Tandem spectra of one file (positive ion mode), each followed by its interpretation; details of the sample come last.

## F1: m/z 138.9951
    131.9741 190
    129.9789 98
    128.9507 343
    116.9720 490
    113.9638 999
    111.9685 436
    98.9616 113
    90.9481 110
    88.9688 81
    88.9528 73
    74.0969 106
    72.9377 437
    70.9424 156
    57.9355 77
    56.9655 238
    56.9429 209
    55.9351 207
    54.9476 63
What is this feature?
Reads as inorganic or metal-containing ion. RT 8.5 min.

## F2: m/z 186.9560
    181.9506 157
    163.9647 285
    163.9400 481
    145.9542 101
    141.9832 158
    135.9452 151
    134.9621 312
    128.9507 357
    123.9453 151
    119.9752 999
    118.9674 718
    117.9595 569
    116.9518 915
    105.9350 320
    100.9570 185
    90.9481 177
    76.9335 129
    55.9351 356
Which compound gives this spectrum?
Reads as inorganic or metal-containing ion. RT 8.4 min.

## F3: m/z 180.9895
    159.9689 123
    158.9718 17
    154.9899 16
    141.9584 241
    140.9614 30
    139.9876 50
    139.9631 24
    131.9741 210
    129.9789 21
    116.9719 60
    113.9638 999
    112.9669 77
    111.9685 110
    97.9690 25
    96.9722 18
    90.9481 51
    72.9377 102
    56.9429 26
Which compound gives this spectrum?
Reads as inorganic or metal-containing ion. RT 8.4 min.

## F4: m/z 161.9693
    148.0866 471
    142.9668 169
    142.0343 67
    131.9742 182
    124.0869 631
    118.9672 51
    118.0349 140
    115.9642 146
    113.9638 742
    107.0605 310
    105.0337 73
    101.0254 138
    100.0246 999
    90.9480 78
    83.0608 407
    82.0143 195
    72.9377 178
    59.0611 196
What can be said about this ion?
Reads as inorganic or metal-containing ion. A better scan would help confirm this. RT 8.4 min.

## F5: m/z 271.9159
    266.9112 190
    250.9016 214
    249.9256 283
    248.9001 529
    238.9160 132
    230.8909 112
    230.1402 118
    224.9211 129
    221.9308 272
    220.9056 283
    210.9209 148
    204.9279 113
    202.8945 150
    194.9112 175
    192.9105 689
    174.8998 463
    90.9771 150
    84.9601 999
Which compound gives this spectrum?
Reads as inorganic or metal-containing ion. RT 8.4 min.

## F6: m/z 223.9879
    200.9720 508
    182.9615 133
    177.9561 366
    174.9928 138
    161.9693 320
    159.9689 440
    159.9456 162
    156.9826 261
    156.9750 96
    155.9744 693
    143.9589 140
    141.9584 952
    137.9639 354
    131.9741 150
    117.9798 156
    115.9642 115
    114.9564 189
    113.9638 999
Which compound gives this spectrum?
Reads as inorganic or metal-containing ion. RT 8.4 min.

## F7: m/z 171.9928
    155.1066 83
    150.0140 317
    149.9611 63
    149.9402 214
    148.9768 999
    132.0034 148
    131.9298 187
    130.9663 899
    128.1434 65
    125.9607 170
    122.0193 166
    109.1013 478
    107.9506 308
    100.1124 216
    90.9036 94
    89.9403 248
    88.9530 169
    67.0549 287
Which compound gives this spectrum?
Reads as inorganic or metal-containing ion. RT 8.4 min.

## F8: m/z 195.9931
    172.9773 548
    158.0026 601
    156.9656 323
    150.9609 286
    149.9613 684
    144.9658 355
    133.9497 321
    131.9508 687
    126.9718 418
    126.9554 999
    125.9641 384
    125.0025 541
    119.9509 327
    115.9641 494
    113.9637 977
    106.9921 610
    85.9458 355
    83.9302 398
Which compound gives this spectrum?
Reads as inorganic or metal-containing ion. RT 8.4 min.

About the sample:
Organism: Homo sapiens
Acquired on: Q Exactive
Study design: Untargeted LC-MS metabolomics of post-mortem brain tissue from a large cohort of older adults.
Run details: material: brain tissue
Project: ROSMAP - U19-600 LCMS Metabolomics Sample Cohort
